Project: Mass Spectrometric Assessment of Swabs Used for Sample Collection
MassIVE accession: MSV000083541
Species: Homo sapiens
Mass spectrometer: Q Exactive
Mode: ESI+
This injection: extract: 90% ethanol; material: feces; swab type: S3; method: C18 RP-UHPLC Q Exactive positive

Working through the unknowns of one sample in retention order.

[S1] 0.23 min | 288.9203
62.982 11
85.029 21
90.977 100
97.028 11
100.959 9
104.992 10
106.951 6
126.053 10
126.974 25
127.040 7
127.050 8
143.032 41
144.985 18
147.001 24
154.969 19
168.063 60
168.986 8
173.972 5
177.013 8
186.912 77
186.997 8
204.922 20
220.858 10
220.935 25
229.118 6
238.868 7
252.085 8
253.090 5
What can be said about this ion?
Reads as inorganic or metal-containing ion. A better scan would help confirm this.

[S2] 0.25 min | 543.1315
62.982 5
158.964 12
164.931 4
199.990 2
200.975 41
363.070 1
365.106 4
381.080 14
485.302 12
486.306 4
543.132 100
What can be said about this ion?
Ion formula C21H28NaO15+; adduct and structure open. A better scan would help confirm this.

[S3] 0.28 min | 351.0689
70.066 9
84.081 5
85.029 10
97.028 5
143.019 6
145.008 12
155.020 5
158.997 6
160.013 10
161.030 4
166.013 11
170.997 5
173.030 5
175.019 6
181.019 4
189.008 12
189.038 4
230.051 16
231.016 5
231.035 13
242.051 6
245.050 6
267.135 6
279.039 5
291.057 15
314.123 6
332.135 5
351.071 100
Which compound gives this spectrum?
Low-mass fragments fit 166.013 C7H4NO4+, 97.028 C5H5O2+, 85.029 C4H5O2+, 84.081 C5H10N+, 70.066 C4H8N+.
